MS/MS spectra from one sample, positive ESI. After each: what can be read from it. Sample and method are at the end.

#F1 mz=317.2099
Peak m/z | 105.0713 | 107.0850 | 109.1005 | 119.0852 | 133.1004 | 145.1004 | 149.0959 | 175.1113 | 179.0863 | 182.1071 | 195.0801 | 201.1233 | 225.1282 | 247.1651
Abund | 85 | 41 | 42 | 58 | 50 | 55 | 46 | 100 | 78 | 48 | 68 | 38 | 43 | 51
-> C20H29O3+; most likely C20H28O3 as [M+H]+. No structure assigned. Retention time: 13.5 min.

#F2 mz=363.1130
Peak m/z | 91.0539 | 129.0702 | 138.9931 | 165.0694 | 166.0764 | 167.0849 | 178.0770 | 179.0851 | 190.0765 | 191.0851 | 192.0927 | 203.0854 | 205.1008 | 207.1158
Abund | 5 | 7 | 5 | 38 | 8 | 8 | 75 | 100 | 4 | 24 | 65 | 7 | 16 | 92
assignment | C7H7+ | C10H9+ | - | C13H9+ | - | C13H11+ | C14H10+• | C14H11+ | - | C15H11+ | C15H12+• | C16H11+ | C16H13+ | -
-> Tentative composition C23H20ClO2+. Retention time: 13.6 min.

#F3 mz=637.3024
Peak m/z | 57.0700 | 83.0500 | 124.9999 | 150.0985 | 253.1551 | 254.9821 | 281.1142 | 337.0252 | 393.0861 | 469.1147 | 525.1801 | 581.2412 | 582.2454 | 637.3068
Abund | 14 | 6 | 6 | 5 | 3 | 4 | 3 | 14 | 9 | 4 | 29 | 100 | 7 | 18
assignment | C4H9+ | C5H7O+ | C2H6O4P+ | - | - | - | - | - | C15H23O8P2+ | - | C25H35O8P2+ | C29H43O8P2+ (loss of C4H8) | - | C33H51O8P2+ (precursor)
-> Tentative composition C33H51O8P2+. Retention time: 13.7 min.

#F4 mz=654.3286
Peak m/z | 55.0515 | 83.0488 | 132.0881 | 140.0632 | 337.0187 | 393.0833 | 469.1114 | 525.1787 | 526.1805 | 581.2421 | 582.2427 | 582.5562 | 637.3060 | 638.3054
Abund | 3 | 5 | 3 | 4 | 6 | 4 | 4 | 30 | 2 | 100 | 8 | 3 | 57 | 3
assignment | - | C5H7O+ | - | - | - | - | - | C25H35O8P2+ | - | C29H43O8P2+ (loss of C4H11N) | - | - | C33H51O8P2+ (loss of NH3) | -
-> Tentative composition C33H54NO8P2+. Another ion of the same compound would help confirm this. Retention time: 13.8 min.

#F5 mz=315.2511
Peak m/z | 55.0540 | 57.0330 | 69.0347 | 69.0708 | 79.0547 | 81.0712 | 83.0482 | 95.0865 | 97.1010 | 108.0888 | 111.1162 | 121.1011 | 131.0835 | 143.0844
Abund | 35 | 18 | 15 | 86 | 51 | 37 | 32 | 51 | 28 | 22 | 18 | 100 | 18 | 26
assignment | C4H7+ | C3H5O+ | - | C5H9+ | C6H7+ | - | C5H7O+ | C7H11+ | C7H13+ | - | C8H15+ | C9H13+ | - | -
-> C18H35O4+; most likely C18H34O4 as [M+H]+. No structure assigned. Retention time: 13.8 min.
Structure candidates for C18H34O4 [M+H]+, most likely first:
Dibutyl sebacate, CCCCOC(=O)CCCCCCCCC(=O)OCCCC (0.24)
something else (0.76)

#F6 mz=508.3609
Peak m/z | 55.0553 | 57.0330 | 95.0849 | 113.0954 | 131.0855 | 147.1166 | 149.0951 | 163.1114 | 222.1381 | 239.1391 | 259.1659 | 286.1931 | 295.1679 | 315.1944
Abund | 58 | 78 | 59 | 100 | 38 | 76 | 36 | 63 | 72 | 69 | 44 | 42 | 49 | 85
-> Tentative composition C29H50NO6+. Retention time: 13.9 min.

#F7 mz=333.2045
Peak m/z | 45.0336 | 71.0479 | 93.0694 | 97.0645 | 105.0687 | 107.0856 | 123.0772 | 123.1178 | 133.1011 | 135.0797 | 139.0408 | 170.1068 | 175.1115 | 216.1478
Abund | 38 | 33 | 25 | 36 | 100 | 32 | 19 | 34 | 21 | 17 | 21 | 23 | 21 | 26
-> C20H29O4+; most likely C20H28O4 as [M+H]+. No structure assigned. Retention time: 14.0 min.

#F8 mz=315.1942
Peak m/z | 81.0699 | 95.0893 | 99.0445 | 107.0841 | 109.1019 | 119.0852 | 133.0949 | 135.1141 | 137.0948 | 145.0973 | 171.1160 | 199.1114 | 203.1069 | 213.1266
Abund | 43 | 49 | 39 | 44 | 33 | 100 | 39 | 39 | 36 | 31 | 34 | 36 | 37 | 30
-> The ion is C20H27O3+. Retention time: 14.0 min.

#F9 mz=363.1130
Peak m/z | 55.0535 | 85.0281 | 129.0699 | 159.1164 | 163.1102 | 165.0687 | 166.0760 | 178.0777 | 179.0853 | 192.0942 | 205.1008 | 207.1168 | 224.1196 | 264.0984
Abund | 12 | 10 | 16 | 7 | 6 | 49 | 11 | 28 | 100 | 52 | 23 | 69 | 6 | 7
assignment | C4H7+ | C4H5O2+ | C10H9+ | C12H15+ | - | - | - | C14H10+• | C14H11+ | C15H12+• | C16H13+ | C16H15+ | - | -
-> Tentative composition C23H20ClO2+. Retention time: 14.1 min.

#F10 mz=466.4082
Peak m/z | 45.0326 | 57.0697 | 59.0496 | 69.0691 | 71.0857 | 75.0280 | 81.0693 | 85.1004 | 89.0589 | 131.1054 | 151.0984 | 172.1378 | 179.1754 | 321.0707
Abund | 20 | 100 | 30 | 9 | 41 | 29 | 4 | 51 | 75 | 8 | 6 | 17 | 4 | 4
assignment | C2H5O+ | C4H9+ | C3H7O+ | C5H9+ | C5H11+ | - | C6H9+ | C6H13+ | - | - | - | - | - | -
-> Tentative composition C25H56NO6+. A better scan would help confirm this. Retention time: 14.2 min.
Structure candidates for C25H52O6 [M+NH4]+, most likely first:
CCCCCCCCCCCCCCCOCCOCCOCCOCCOCCO (0.24)
CCCCCCCCCCCCCCCCOCC(CO)(CO)COCCOCCO (0.03)
something else (0.73)

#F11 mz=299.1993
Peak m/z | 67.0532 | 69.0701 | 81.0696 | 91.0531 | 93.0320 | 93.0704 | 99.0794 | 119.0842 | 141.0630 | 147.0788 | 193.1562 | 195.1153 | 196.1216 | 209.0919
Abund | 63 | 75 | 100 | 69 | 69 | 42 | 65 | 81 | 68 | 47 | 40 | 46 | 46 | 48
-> The ion is C20H27O2+. Retention time: 14.3 min.

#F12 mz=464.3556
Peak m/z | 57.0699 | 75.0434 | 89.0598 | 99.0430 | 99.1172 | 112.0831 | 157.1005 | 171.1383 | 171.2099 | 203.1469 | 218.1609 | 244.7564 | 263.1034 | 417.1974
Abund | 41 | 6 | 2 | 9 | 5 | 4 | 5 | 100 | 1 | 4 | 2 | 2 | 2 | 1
assignment | C4H9+ | C3H7O2+ | - | - | C7H15+ | - | C12H13+ | C10H19O2+ | - | - | - | - | - | -
-> Likely Tetraethylene glycol di(2-ethylhexanoate), CCCCC(CC)C(=O)OCCOCCOCCOCCOC(=O)C(CC)CCCC or a close isomer (C24H46O7, [M+NH4]+). Retention time: 14.3 min.
Structure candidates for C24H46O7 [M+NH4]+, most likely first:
Tetraethylene glycol di(2-ethylhexanoate), CCCCC(CC)C(=O)OCCOCCOCCOCCOC(=O)C(CC)CCCC (0.37)
something else (0.63)

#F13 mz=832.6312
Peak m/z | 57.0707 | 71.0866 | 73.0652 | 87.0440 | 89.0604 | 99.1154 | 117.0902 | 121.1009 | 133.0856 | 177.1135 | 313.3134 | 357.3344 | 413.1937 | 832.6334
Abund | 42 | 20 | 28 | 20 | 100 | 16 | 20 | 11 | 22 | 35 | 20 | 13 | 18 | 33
assignment | C4H9+ | - | C4H9O+ | C4H7O2+ | C4H9O2+ | - | C6H13O2+ | C9H13+ | C6H13O3+ | - | - | - | - | C42H90NO14+ (precursor)
-> [M+NH4]+ of C42H86O14; a weak lead is CCCCCCCCCCCCCCCCOCCOCCOCCOCCOCCOCCOCCOCCOCCOCCOCCOCCOCCO or something close to it. Retention time: 14.4 min.
Structure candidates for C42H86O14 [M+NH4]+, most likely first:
CCCCCCCCCCCCCCCCOCCOCCOCCOCCOCCOCCOCCOCCOCCOCCOCCOCCOCCO (0.69)
something else (0.31)

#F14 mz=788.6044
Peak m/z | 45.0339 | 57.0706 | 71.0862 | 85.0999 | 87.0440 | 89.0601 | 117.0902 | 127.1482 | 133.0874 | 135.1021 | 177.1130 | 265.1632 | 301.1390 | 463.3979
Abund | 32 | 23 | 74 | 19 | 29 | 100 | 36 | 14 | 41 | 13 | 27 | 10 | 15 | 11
assignment | C2H5O+ | C4H9+ | C5H11+ | - | C4H7O2+ | C4H9O2+ | C6H13O2+ | C9H19+ | - | C6H15O3+ | C8H17O4+ | - | - | C26H55O6+
-> [M+NH4]+ of C40H82O13; a weak lead is CCCCCCCCCCCCCCCCOCCOCCOCCOCCOCCOCCOCCOCCOCCOCCOCCOCCO or something close to it. Likely class: Organooxygen compounds. Retention time: 14.5 min.
Structure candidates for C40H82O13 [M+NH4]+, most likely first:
CCCCCCCCCCCCCCCCOCCOCCOCCOCCOCCOCCOCCOCCOCCOCCOCCOCCO (0.27)
something else (0.73)

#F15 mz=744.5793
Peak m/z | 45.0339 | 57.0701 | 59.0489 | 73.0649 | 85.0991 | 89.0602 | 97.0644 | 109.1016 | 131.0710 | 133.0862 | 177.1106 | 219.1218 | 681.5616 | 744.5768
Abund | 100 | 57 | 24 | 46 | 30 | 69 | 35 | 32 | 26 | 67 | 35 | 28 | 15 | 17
assignment | C2H5O+ | C4H9+ | C3H7O+ | C4H9O+ | - | C4H9O2+ | C6H9O+ | C8H13+ | C6H11O3+ | C6H13O3+ | - | C10H19O5+ | - | C38H82NO12+ (precursor)
-> C38H82NO12+; most likely C38H78O12 as [M+NH4]+. No structure assigned. Likely class: Organooxygen compounds. Retention time: 14.6 min.
Structure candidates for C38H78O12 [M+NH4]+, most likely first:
CCCCCCCCCCCCCCCCOCCOCCOCCOCCOCCOCCOCCOCCOCCOCCOCCO (0.38)
CCCCCCOCCOCCOCCOCCOCCOCCCCCCOCCOCCOCCOCCOCCOCCCCCC (0.09)
CCCCCCCCOCCOCCOCCOCCOCCOCCOCCOCCOCCOCCOCCOCCCCCCCC (0.04)
something else (0.49)

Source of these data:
Species: Sandwithia guyanensis
Mass spectrometer: 6520 Quadrupole Time-of-Flight LC/MS
Study design: Untargeted LC-MS/MS profiling of a Sandwithia guyanensis bark extract and its chromatographic fractions. The runs are fractions of one extract, so no group comparison is designed.
Preparation in this study: Bark extract fractionated chromatographically; fractions analysed by LC-MS/MS in positive mode on an Agilent 6520 QTOF.
Fraction: F14
Material: bark
Title: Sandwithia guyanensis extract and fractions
Tags: Sandwithia, Euphorbiaceae
MassIVE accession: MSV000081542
